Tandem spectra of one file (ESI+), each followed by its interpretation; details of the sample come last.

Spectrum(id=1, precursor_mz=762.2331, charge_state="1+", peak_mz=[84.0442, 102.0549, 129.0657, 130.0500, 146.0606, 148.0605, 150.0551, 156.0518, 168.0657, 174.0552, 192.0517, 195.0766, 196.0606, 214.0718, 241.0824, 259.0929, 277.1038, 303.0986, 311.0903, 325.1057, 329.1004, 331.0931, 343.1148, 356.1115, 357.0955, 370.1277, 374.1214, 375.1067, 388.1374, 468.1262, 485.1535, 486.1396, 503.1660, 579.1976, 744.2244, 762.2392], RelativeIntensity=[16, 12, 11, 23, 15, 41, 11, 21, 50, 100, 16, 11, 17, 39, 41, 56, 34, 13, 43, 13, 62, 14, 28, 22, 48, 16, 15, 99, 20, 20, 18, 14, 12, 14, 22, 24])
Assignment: Fragments with one fitting formula: 168.0657 C8H10NO3+, 130.0500 C5H8NO3+, 129.0657 C5H9N2O2+, 102.0549 C4H8NO2+, 84.0442 C4H6NO+. Possible markers: 84.0442 (glutamate or glutamine fragment). Formula: undetermined. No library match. Retention time: 100 s.

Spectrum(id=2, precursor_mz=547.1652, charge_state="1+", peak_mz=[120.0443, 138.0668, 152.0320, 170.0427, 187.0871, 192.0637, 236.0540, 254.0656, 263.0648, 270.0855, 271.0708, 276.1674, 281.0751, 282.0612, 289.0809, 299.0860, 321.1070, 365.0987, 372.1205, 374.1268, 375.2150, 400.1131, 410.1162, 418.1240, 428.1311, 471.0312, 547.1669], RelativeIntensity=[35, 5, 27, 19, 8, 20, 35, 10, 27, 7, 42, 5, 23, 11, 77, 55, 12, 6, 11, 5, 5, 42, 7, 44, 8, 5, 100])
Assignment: Tentatively Nc1ccc(C(=O)NC(CCC(=O)NC(CCC(=O)NC(CCC(=O)O)C(=O)O)C(=O)O)C(=O)O)cc1 (C22H28N4O11, [M+Na]+). This ion alone may not settle the call. (p = 0.64). Retention time: 101 s.
Peak formulas, by exact mass: 120.0443 C7H6NO+; 138.0668 C6H8N3O+; 152.0320 C5H7NNaO3+; 170.0427 C5H9NNaO4+; 187.0871 C11H11N2O+; 192.0637 C8H11NNaO3+; 254.0656 C11H12NO6+; 263.0648 C10H12N2NaO5+; 270.0855 C12H13N3NaO3+; 271.0708 C14H11N2O4+; 276.1674 C13H23N3NaO2+; 281.0751 C10H14N2NaO6+; 282.0612 C12H12NO7+; 289.0809 C14H13N2O5+; 410.1162 C15H21N3NaO9+; 418.1240 C19H20N3O8+; 547.1669 C22H28N4NaO11+ precursor

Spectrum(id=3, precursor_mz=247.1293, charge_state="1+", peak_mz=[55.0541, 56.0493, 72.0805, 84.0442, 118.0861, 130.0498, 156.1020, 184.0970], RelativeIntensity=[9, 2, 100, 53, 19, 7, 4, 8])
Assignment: Likely gamma-glutamylvaline, CC(C)C(NC(=O)CCC(N)C(=O)O)C(=O)O (C10H18N2O5, [M+H]+). Likely class: Carboxylic acids and derivatives. (p = 0.71). Retention time: 101 s.
Peak formulas, by exact mass: 55.0541 C4H7+; 72.0805 C4H10N+ valine immonium; 84.0442 C4H6NO+; 118.0861 C5H12NO2+ from *NC(C(=O)O)C(C)C; 130.0498 C5H8NO3+ from *C(=O)CCC(N)C(=O)O; 184.0970 C9H14NO3+ (CH5NO2 lost)
Structure candidates for C10H18N2O5 [M+H]+, most likely first: gamma-glutamylvaline, CC(C)C(NC(=O)CCC(N)C(=O)O)C(=O)O, p=0.71; 2-amino-5-[[(1S)-1-carboxybutyl]amino]-5-oxopentanoic acid, CCCC(NC(=O)CCC(N)C(=O)O)C(=O)O, p=0.04; none of these, p=0.25

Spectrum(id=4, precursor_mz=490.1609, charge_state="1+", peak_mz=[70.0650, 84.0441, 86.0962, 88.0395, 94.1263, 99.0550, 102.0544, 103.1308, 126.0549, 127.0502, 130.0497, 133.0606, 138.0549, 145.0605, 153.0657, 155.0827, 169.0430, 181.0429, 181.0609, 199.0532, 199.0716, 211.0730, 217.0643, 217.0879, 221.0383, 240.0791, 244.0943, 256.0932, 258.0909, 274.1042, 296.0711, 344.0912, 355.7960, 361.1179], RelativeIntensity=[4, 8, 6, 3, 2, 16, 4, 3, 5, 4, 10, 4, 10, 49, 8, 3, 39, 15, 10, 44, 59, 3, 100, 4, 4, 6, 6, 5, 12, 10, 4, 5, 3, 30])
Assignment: Mass differences fit C5H7NO3 to 361.1179. Fragments with one fitting formula: 153.0657 C7H9N2O2+, 145.0605 C5H9N2O3+, 138.0549 C7H8NO2+, 130.0497 C5H8NO3+, 126.0549 C6H8NO2+, 99.0550 C4H7N2O+, 86.0962 C5H12N+, 84.0441 C4H6NO+. Formula: undetermined. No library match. Retention time: 103 s.

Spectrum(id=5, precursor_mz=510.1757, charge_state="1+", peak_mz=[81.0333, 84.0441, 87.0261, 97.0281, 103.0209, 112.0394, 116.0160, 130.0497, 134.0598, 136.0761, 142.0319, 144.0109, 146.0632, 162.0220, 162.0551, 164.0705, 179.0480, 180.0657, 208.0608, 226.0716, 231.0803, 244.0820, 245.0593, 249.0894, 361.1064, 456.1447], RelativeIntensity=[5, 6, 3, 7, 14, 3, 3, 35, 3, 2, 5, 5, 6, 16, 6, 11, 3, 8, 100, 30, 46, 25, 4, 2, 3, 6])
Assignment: Fragments with one fitting formula: 130.0497 C5H8NO3+, 84.0441 C4H6NO+. Formula candidates: C19H32N3O11S+, score 0.09. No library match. Retention time: 103 s.

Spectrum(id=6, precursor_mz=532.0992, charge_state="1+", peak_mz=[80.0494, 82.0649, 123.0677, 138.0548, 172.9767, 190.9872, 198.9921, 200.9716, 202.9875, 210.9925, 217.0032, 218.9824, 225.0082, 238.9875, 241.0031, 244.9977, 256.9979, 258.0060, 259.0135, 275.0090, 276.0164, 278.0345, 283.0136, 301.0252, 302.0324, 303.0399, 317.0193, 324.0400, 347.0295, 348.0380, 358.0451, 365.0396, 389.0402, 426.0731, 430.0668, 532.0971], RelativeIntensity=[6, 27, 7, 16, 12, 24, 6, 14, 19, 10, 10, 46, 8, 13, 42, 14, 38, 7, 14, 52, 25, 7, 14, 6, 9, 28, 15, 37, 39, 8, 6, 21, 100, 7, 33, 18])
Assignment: Fragments with one fitting formula: 138.0548 C7H8NO2+, 82.0649 C5H8N+, 80.0494 C5H6N+. Formula: undetermined. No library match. Retention time: 103 s.

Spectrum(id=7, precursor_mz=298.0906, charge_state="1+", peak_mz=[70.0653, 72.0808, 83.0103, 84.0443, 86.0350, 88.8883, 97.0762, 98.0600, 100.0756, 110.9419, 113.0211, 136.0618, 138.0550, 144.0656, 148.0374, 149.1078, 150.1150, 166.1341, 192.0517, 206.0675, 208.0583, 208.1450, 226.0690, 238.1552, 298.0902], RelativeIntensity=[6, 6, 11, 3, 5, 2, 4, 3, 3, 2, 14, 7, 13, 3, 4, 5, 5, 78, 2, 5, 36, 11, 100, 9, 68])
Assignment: Ion C11H17NNaO7+, likely [M+Na]+ of C11H17NO7; structure open. (p = 0.72). Retention time: 103 s.
Peak formulas, by exact mass: 70.0653 C4H8N+; 72.0808 C4H10N+; 83.0103 C2H4NaO2+; 113.0211 C3H6NaO3+; 138.0550 C7H8NO2+; 208.0583 C8H11NNaO4+ (C3H6O3 lost); 226.0690 C8H13NNaO5+ (C3H4O2 lost); 298.0902 C11H17NNaO7+ precursor
Structure candidates for C11H17NO7 [M+Na]+, most likely first: CC(=O)NC1C2COC(O2)C(O)C1OC(C)C(=O)O, p=0.15; CC(O)=NC1C2OCC(O2)C(O)C1OC(C)C(=O)O, p=0.12; none of these, p=0.73

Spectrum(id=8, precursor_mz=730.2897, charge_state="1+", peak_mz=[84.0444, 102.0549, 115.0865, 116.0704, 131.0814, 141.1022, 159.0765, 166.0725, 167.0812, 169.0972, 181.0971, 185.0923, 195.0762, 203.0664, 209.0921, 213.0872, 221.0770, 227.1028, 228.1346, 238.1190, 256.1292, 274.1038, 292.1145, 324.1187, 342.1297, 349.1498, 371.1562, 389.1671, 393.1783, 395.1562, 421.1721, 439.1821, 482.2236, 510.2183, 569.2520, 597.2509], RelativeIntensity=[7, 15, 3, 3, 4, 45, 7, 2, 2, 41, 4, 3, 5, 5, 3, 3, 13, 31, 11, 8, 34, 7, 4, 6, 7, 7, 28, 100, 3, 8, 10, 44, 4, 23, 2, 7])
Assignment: Fragments with one fitting formula: 169.0972 C8H13N2O2+, 159.0765 C6H11N2O3+, 141.1022 C7H13N2O+, 102.0549 C4H8NO2+, 84.0444 C4H6NO+. Formula candidates: C28H48N3O19+, score 0.09. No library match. Retention time: 104 s.

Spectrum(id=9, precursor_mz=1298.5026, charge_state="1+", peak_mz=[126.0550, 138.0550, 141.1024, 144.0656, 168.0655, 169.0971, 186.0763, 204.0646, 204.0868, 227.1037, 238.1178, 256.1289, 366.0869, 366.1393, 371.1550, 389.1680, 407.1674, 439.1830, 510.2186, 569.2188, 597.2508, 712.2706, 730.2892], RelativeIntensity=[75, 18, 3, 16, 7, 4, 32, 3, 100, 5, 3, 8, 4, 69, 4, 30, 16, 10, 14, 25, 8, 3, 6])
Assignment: Fragments with one fitting formula: 168.0655 C8H10NO3+, 144.0656 C6H10NO3+, 138.0550 C7H8NO2+, 126.0550 C6H8NO2+. Formula: undetermined. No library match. Retention time: 105 s.

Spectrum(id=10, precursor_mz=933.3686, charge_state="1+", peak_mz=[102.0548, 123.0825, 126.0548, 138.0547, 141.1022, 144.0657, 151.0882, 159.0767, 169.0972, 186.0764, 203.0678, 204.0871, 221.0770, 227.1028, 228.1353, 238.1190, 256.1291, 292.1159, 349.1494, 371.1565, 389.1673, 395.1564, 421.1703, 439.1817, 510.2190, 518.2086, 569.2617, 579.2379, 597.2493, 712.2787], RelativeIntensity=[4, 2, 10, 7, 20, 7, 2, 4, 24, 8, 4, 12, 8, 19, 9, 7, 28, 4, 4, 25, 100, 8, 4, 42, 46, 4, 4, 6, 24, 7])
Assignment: Fragments with one fitting formula: 169.0972 C8H13N2O2+, 144.0657 C6H10NO3+, 141.1022 C7H13N2O+, 126.0548 C6H8NO2+. Formula: undetermined. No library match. Retention time: 106 s.

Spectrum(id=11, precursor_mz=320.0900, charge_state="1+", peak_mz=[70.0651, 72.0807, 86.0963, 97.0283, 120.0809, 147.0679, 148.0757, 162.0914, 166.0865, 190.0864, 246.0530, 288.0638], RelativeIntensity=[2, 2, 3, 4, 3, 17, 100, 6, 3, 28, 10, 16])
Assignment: Mass differences fit CH4O to 288.0638. Formula candidates: C17H13F3NO2+, score 0.39. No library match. Retention time: 107 s.

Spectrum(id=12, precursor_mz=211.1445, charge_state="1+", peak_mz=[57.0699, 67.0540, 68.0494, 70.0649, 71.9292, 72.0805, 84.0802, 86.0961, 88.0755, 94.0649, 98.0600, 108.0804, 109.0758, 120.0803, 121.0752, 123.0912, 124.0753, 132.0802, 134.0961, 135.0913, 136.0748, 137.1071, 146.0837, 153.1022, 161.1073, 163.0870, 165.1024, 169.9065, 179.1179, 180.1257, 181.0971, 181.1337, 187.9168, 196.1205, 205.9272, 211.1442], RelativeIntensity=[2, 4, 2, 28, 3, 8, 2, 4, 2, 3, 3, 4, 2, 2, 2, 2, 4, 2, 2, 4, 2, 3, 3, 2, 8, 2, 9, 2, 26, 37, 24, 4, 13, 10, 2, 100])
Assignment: Ion C11H19N2O2+, likely [M+H]+ of C11H18N2O2; structure open. (p = 0.82). Retention time: 108 s.
Peak formulas, by exact mass: 57.0699 C4H9+; 67.0540 C5H7+; 68.0494 C4H6N+; 70.0649 C4H8N+; 72.0805 C4H10N+; 84.0802 C5H10N+; 86.0961 C5H12N+; 88.0755 C4H10NO+; 94.0649 C6H8N+; 98.0600 C5H8NO+; 108.0804 C7H10N+; 109.0758 C6H9N2+; 120.0803 C8H10N+ (C3H9NO2 lost); 121.0752 C7H9N2+ (C4H10O2 lost); 123.0912 C7H11N2+ (C4H8O2 lost); 124.0753 C7H10NO+ (C4H9NO lost); 132.0802 C9H10N+ (C2H9NO2 lost); 134.0961 C9H12N+ (C2H7NO2 lost); 135.0913 C8H11N2+ (C3H8O2 lost); 136.0748 C8H10NO+ (C3H9NO lost); 137.1071 C8H13N2+ (C3H6O2 lost); 153.1022 C8H13N2O+ (C3H6O lost); 161.1073 C10H13N2+ (CH6O2 lost); 163.0870 C9H11N2O+ (C2H8O lost); 165.1024 C9H13N2O+ (C2H6O lost); 179.1179 C10H15N2O+ (CH4O lost); 180.1257 C10H16N2O+•; 181.0971 C9H13N2O2+ (C2H6 lost); 181.1337 C10H17N2O+ (CH2O lost); 196.1205 C10H16N2O2+•; 211.1442 C11H19N2O2+ precursor

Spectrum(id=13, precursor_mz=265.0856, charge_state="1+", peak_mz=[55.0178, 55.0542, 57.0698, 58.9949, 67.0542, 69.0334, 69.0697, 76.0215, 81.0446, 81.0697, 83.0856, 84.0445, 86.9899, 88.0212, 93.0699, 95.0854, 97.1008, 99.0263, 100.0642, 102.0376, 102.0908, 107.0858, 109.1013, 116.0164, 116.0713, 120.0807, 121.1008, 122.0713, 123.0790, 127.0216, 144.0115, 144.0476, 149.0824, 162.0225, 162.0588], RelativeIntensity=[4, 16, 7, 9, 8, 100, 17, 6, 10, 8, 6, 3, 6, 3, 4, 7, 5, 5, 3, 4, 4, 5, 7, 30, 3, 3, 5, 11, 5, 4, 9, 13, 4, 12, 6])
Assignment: Best ion formula, uncertain: C9H17N2O5S+. This spectrum alone may not be enough to confirm it. (p = 0.61). Retention time: 108 s.
Peak formulas, by exact mass: 55.0178 C3H3O+; 55.0542 C4H7+; 57.0698 C4H9+; 58.9949 C2H3S+; 67.0542 C5H7+; 69.0334 C4H5O+; 69.0697 C5H9+; 76.0215 C2H6NS+; 81.0446 C4H5N2+; 81.0697 C6H9+; 83.0856 C6H11+; 86.9899 C3H3OS+; 93.0699 C7H9+; 95.0854 C7H11+; 97.1008 C7H13+; 99.0263 C5H7S+; 102.0376 C4H8NS+; 107.0858 C8H11+; 109.1013 C8H13+; 116.0164 C4H6NOS+; 121.1008 C9H13+; 127.0216 C6H7OS+; 144.0115 C5H6NO2S+; 144.0476 C6H10NOS+; 162.0225 C5H8NO3S+; 162.0588 C6H12NO2S+
Structure candidates for C9H16N2O5S [M+H]+, most likely first: CSCCC(NC(=O)CC(N)C(=O)O)C(=O)O, p=0.21; Asp-Met, CSCCC(NC(=O)C(N)CC(=O)O)C(=O)O, p=0.07; Methionyl-Aspartate, CSCCC(N)C(=O)NC(CC(=O)O)C(=O)O, p=0.03; none of these, p=0.69

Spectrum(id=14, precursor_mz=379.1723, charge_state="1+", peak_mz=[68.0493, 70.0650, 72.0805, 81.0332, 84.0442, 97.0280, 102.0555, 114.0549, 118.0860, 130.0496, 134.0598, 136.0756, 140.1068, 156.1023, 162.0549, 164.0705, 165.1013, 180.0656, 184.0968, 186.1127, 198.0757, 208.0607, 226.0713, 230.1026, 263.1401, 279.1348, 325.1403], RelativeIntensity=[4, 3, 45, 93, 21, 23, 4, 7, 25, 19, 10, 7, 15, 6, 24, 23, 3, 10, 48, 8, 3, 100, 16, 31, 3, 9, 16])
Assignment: Mass differences fit 3 H2O to 325.1403. Fragments with one fitting formula: 156.1023 C8H14NO2+, 140.1068 C8H14NO+, 136.0756 C8H10NO+, 130.0496 C5H8NO3+, 118.0860 C5H12NO2+, 114.0549 C5H8NO2+, 84.0442 C4H6NO+, 72.0805 C4H10N+. Possible markers: 84.0442 (glutamate or glutamine fragment). Formula: undetermined. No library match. Retention time: 110 s.

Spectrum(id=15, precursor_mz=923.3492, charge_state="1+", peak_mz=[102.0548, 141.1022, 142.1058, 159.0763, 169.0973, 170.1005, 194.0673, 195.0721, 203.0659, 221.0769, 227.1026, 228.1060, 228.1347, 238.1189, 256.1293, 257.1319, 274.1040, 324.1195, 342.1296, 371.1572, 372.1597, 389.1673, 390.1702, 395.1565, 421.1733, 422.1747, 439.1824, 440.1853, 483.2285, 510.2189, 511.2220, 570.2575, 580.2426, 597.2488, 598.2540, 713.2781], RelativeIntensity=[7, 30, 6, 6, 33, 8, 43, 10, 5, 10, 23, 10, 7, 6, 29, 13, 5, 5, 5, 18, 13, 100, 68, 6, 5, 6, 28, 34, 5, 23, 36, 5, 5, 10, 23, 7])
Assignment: Fragments with one fitting formula: 169.0973 C8H13N2O2+, 159.0763 C6H11N2O3+, 141.1022 C7H13N2O+, 102.0548 C4H8NO2+. Formula: undetermined. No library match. Retention time: 111 s.

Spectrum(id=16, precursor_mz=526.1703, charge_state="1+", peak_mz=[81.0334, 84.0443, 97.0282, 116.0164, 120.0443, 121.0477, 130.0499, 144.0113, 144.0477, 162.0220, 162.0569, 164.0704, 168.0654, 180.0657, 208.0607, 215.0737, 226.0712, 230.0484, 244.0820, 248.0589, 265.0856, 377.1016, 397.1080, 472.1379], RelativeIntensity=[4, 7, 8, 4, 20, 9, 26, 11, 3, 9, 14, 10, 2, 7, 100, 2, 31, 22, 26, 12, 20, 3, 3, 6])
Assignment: Fragments with one fitting formula: 130.0499 C5H8NO3+, 97.0282 C5H5O2+, 84.0443 C4H6NO+. Formula: undetermined. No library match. Retention time: 112 s.

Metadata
Species: Burkholderia
Mass spectrometer: Orbitrap ID-X
This injection: method: Orbitrap ID-X LC-MS/MS; medium: M20; extract: methanol pellet extraction
Study: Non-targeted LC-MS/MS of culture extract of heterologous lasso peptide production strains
